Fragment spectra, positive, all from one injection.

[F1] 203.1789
strong (>30%): 46.0645 55.0541 [C4H7+] 67.0524 105.0688 [C8H9+ (loss of C7H14)] 107.0848 [C8H11+ (loss of C7H12)] 109.1002 [C8H13+ (loss of C7H10)] 119.0843 121.0426 147.1155 [C11H15+ (loss of C4H8)]
medium (5-30%): 43.0532 [C3H7+]
Ion formula C15H23+; adduct and structure open. (p = 0.99). It comes off at 7.8 min.

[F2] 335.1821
strong (>30%): 207.0996 [C10H16NaO3+] 273.1825 [C16H26NaO2+ (loss of CH2O3)] 317.2088 335.1833 [precursor]
medium (5-30%): 81.0693 [C6H9+] 123.9188 307.1305
Tentative composition C17H28NaO5+. (p = 0.74). It comes off at 7.7 min.

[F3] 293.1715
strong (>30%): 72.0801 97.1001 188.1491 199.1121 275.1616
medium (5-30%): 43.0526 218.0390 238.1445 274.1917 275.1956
Tentative composition C15H26NaO4+. It comes off at 7.1 min.

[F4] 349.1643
strong (>30%): 67.0540 [C5H7+] 95.0851 [C7H11+] 105.0708 127.0531 [C10H7+] 128.0620 [C10H8+•] 129.0689 [C10H9+] 131.0847 [C10H11+] 141.0687 [C11H9+] 143.0850 [C11H11+] 157.1001 [C12H13+]
Ion C19H25O6+, likely [M+H]+ of C19H24O6; structure open. (p = 0.75). It comes off at 9.0 min.

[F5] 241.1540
strong (>30%): 43.0537 [C3H7+] 54.0333 [C3H4N+] 81.0438 [C4H5N2+] 82.0522 94.0659 [C6H8N+] 95.0735 110.0463 [C5H6N2O+•] 121.0768 [C7H9N2+] 123.0538 137.0707 [C7H9N2O+]
Ion C12H21N2O3+, likely [M+H]+ of C12H20N2O3; structure open. (p = 0.81). It comes off at 8.4 min.
Candidates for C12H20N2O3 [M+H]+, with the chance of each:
  Neohydroxyaspergillic Acid, CC(C)Cc1ncc(C(O)C(C)C)n(O)c1=O 21%
  Pirbuterol, CC(C)(C)NCC(O)c1ccc(O)c(CO)n1 9%
  none of these 70%

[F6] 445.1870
strong (>30%): 120.0438 121.0280 [C7H5O2+] 229.1216 [C15H17O2+] 247.1329 [C15H19O3+] 307.1522 [C17H23O5+]
medium (5-30%): 185.1323 [C14H17+] 187.0746 [C12H11O2+] 217.1213 [C14H17O2+] 289.1440 [C17H21O4+] 367.1517 [C22H23O5+ (loss of C2H6O3)]
Ion C24H29O8+, likely [M+H]+ of C24H28O8; structure open. (p = 0.74). It comes off at 8.0 min.
Candidates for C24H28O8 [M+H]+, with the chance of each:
  14-Deacetyl astellolide B, CC(=O)OCC12CCCC(C)(CO)C1C(OC(=O)c1ccc(O)cc1)CC1=C2COC1=O 28%
  Astellolide G, CC(=O)OCC1(C)CCCC2(CO)C3=C(CC(OC(=O)c4ccc(O)cc4)C12)C(=O)OC3 22%
  none of these 50%

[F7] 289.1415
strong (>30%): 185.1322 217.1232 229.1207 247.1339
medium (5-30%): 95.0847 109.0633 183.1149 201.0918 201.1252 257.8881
Tentative composition C17H21O4+. May be an in-source fragment. It comes off at 9.0 min.

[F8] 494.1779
strong (>30%): 311.1264 371.1471
medium (5-30%): 67.0518 70.0645 [C4H8N+] 146.0187 201.1279 [C14H17O+] 276.8458 360.9924 371.7943 434.1624
Tentative composition C25H29NNaO8+. (p = 0.51). It comes off at 8.7 min.
Candidates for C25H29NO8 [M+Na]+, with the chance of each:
  CC(=O)OCC1(C)CCCC2(COC(C)=O)C3=C(CC(OC(=O)c4cccnc4)C12)C(=O)OC3 34%
  none of these 66%

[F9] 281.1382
strong (>30%): 43.0177 [C2H3O+] 57.0692 [C4H9+] 69.0335 [C4H5O+] 79.0541 [C6H7+] 81.0701 [C6H9+] 91.0542 [C7H7+] 115.0532 [C9H7+] 123.0430 [C7H7O2+] 129.0687 [C10H9+] 131.0845 [C10H11+]
Ion C15H21O5+, likely [M+H]+ of C15H20O5; structure open. (p = 0.76). It comes off at 6.9 min.
Candidates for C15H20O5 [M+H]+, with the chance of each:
  Artemisitene, C=C1C(=O)OC2OC3(C)CCC4C(C)CCC1C24OO3 14%
  none of these 86%

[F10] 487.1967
strong (>30%): 121.0282 [C7H5O2+] 229.1226 [C15H17O2+] 289.1440 [C17H21O4+]
medium (5-30%): 173.0595 [C11H9O2+] 185.1327 [C14H17+] 187.0758 [C12H11O2+] 201.0914 [C13H13O2+] 247.1331 [C15H19O3+] 349.1641 [C19H25O6+]
[M+H]+ of C26H30O9; a weak lead is Astellolide B, CC(=O)OCC1(C)CCCC2(COC(C)=O)C3=C(CC(OC(=O)c4ccc(O)cc4)C12)C(=O)OC3 or something close to it. (p = 0.51). It comes off at 9.0 min.
Candidates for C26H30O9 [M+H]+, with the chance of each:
  Astellolide B, CC(=O)OCC1(C)CCCC2(COC(C)=O)C3=C(CC(OC(=O)c4ccc(O)cc4)C12)C(=O)OC3 22%
  none of these 78%

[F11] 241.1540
strong (>30%): 43.0535 [C3H7+] 69.0700 [C5H9+] 81.0443 [C4H5N2+] 81.0546 110.0463 [C5H6N2O+•] 137.0699 [C7H9N2O+] 163.0891
medium (5-30%): 80.0553 123.0541 [C6H7N2O+] 191.1162
Tentative composition C12H21N2O3+. (p = 0.63). It comes off at 7.8 min.
Candidates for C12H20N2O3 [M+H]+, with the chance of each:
  Neohydroxyaspergillic Acid, CC(C)Cc1ncc(C(O)C(C)C)n(O)c1=O 21%
  CCC(O)(CO)c1cnc(CC(C)C)c(=O)[nH]1 (in silico) 3%
  none of these 76%

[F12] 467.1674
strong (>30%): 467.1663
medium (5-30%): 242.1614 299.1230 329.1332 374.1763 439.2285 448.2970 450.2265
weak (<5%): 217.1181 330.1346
Tentative composition C24H28NaO8+. Another ion of the same compound would help confirm this. It comes off at 8.0 min.

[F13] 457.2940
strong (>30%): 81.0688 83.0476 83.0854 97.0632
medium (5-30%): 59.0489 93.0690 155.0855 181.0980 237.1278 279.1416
Tentative composition C28H41O5+. It comes off at 7.8 min.

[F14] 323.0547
strong (>30%): 225.0532 [C14H9O3+ (loss of C4H2O3)] 281.0442 [C16H9O5+ (loss of C2H2O)] 323.0561 [precursor]
medium (5-30%): 43.0168 [C2H3O+] 141.0699 187.0399 197.0613 249.0553 [C16H9O3+ (loss of C2H2O3)] 267.0658 [C16H11O4+ (loss of C2O2)] 295.0594 [C17H11O5+ (loss of CO)]
Ion C18H11O6+, likely [M+H]+ of C18H10O6; structure open. (p = 0.77). It comes off at 7.5 min.
Candidates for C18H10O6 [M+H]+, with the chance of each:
  1,3,8,11-tetrahydroxytetracene-5,12-dione, O=C1c2cc(O)cc(O)c2C(=O)c2c1cc1cc(O)ccc1c2O 19%
  none of these 81%

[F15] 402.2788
strong (>30%): 69.0701 [C5H9+] 81.0697 [C6H9+] 105.0701 [C8H9+] 107.0838 119.0855 [C9H11+] 130.0648 [C9H8N+] 196.1107 [C14H14N+] 233.1192 [C17H15N+•] 234.1277 [C17H16N+]
medium (5-30%): 169.1009 [C13H13+]
Tentative composition C28H36NO+. Another ion of the same compound would help confirm this. (p = 0.78). It comes off at 9.2 min.

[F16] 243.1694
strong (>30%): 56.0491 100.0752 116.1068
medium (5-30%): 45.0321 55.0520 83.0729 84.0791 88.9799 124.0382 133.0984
Formula candidates: C12H23N2O3+ 0.24. By mass alone: 116.1068 C6H14NO+, 56.0491 C3H6N+. It comes off at 7.2 min.

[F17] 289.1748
strong (>30%): 57.0696 [C4H9+] 102.0908 [C5H12NO+] 118.0855 [C5H12NO2+] 144.1016 [C7H14NO2+] 289.1748 [precursor]
medium (5-30%): 54.0346 [C3H4N+] 85.0639 [C5H9O+] 112.0754 [C6H10NO+] 117.0284 [C3H5N2O3+] 155.0811 [C7H11N2O2+]
Tentative composition C13H25N2O5+. (p = 0.56). It comes off at 8.2 min.

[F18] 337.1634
strong (>30%): 67.0530 69.0695 [C5H9+] 91.0549 [C7H7+] 95.0859 [C7H11+] 105.0694 [C8H9+] 107.0849 [C8H11+] 119.0856 [C9H11+] 121.1009 [C9H13+] 131.0846 [C10H11+] 145.1016 [C11H13+]
Tentative composition C18H25O6+. This scan alone may not settle the call. (p = 0.75). It comes off at 7.6 min.

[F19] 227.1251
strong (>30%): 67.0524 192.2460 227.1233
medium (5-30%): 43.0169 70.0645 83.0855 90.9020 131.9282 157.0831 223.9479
By mass alone: 83.0855 C6H11+, 70.0645 C4H8N+, 43.0169 C2H3O+. It comes off at 7.5 min.

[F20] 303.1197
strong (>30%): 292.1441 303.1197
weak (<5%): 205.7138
Tentative composition C15H20NaO5+. This scan alone may not settle the call. It comes off at 6.9 min.

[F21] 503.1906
strong (>30%): 137.0229 [C7H5O3+]
medium (5-30%): 95.0856 [C7H11+] 128.0629 129.0696 [C10H9+] 130.1067 143.0856 [C11H11+] 157.1007 [C12H13+] 185.1319 [C14H17+] 187.0749 [C12H11O2+] 217.1226 [C14H17O2+]
Tentative composition C26H31O10+. (p = 0.83). It comes off at 8.5 min.

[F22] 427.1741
strong (>30%): 121.0276 [C7H5O2+] 157.1001 [C12H13+]
medium (5-30%): 106.0764 117.8573 122.0314 131.0843 [C10H11+] 161.0032
weak (<5%): 271.9377
Tentative composition C24H27O7+. Another ion of the same compound would help confirm this. (p = 0.75). It comes off at 8.0 min.

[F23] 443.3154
strong (>30%): 443.3157 [precursor]
medium (5-30%): 123.1157 [C9H15+] 145.1000 [C11H13+] 225.1250 229.1980 283.2044 [C20H27O+] 285.2234 301.1782 [C19H25O3+] 389.2872 425.3040 [C28H41O3+ (loss of H2O)]
Tentative composition C28H43O4+. Class: Steroids and steroid derivatives. (p = 0.89). It comes off at 8.4 min.
Candidates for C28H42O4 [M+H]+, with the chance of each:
  CC(C)C(C)C=CC(C)C1CC2OC23C2=CC(=O)C4(O)CC(O)CCC4(C)C2CCC13C 8%
  CC(C=CC(C)C(C)C)=C1C(O)CC2C3=CC(=O)C4(O)CC(O)CCC4(C)C3CCC12C 6%
  CC(C=CC(C)C(C)C)=C1CCC2C3=CC(=O)C4(O)CC(O)CCC4(C)C3(O)CCC12C 6%
  none of these 80%

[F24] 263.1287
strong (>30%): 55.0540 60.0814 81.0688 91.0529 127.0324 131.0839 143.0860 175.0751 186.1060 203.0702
Tentative composition C15H19O4+. This scan alone may not settle the call. It comes off at 7.4 min.

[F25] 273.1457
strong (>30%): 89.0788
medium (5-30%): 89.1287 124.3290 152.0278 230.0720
Ion formula C15H22NaO3+; adduct and structure open. Another ion of the same compound would help confirm this. Some main peaks are unassigned, so the spectrum may be mixed. It comes off at 6.9 min.

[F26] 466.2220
strong (>30%): 120.0442 [C7H6NO+]
medium (5-30%): 97.0640 [C6H9O+] 121.0459 162.0541 [C9H8NO2+] 163.0762 175.0747 [C11H11O2+] 187.1107 [C13H15O+] 197.0951 [C14H13O+] 227.1057 [C15H15O2+] 362.1752 [C23H24NO3+]
Tentative composition C27H32NO6+. (p = 0.83). It comes off at 8.3 min.

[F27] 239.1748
strong (>30%): 137.0707 [C7H9N2O+] 166.1097 [C9H14N2O+•] 193.1327 [C11H17N2O+ (loss of C2H6O)]
medium (5-30%): 123.0537 138.0801 167.1191 179.1184 [C10H15N2O+ (loss of C3H8O)] 180.1246 [C10H16N2O+•] 180.9722 207.1488 [C12H19N2O+ (loss of CH4O)]
Ion C13H23N2O2+, likely [M+H]+ of C13H22N2O2; structure open. (p = 0.79). It comes off at 8.9 min.

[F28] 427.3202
strong (>30%): 41.0384 [C3H5+] 55.0536 [C4H7+] 83.0851 [C6H11+] 95.0859 [C7H11+] 105.0694 [C8H9+] 150.1023 158.0709 173.1332 206.1077 [C16H14+•] 261.1628
Tentative composition C28H43O3+. (p = 0.77). It comes off at 8.6 min.

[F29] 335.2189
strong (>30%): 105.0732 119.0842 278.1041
Tentative composition C18H32NaO4+. Some main peaks are unassigned, so the spectrum may be mixed. It comes off at 9.0 min.

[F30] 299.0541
strong (>30%): 81.0327 [C5H5O+] 84.9593 115.0541 [C9H7+] 127.0556 131.0489 [C9H7O+] 155.0487 [C11H7O+] 179.0488 [C13H7O+] 197.0578 207.0451
medium (5-30%): 175.0390 [C10H7O3+]
Tentative composition C16H11O6+. (p = 0.83). It comes off at 8.3 min.

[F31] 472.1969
strong (>30%): 124.0392 [C6H6NO2+] 472.1968 [precursor]
medium (5-30%): 185.1324 [C14H17+] 229.1221 [C15H17O2+] 247.1329 [C15H19O3+]
weak (<5%): 187.0756 [C12H11O2+] 277.1433 [C16H21O4+]
Tentatively CC(=O)OCC1(C)CCCC2(COC(C)=O)C3=C(CC(OC(=O)c4cccnc4)C12)C(=O)OC3 (C25H29NO8, [M+H]+). (p = 0.64). It comes off at 8.7 min.
Candidates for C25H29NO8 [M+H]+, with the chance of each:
  CC(=O)OCC1(C)CCCC2(COC(C)=O)C3=C(CC(OC(=O)c4cccnc4)C12)C(=O)OC3 64%
  none of these 36%

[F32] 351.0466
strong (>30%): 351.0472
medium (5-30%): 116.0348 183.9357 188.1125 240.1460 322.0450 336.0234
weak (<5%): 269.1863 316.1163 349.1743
Ion formula C17H12NaO7+; adduct and structure open. It comes off at 7.2 min.

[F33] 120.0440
strong (>30%): 65.0381 [C5H5+ (loss of C2HNO)] 92.0494 [C6H6N+ (loss of CO)] 120.0440 [precursor]
Ion C7H6NO+, likely [M+H]+ of C7H5NO; structure open. (p = 0.84). It comes off at 9.1 min.
Candidates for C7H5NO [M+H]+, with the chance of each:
  Anthranil, c1ccc2nocc2c1 16%
  none of these 84%

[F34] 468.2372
strong (>30%): 106.0635 118.0645 [C8H8N+] 146.0593 [C9H8NO+] 161.0594 [C10H9O2+]
medium (5-30%): 169.0993 189.0899 [C12H13O2+] 253.0845 [C16H13O3+] 281.1156 [C18H17O3+] 356.1635 [C24H22NO2+] 392.1841 [C24H26NO4+ (loss of C3H8O2)]
Tentative composition C27H34NO6+. This scan alone may not settle the call. (p = 0.78). It comes off at 7.9 min.

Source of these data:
Species: Aspergillus section Flavi
Acquired on: Agilent Quadrupole Time-of-Flight LC/MS
Preparation in this study: Three-point inoculation on CYA, 7 days at 25 C in the dark; plugs extracted with isopropanol:ethyl acetate (1:3) with 1% formic acid, sonicated, dried, redissolved in methanol; Agilent QTOF LC-MS/MS, positive ESI.
Study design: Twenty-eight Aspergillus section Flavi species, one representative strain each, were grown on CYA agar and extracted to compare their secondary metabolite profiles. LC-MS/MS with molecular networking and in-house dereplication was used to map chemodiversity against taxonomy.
Time: 7 days
Material: agar culture plugs
Extract: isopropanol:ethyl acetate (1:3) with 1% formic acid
Medium: Czapek yeast agar (CYA)
Study: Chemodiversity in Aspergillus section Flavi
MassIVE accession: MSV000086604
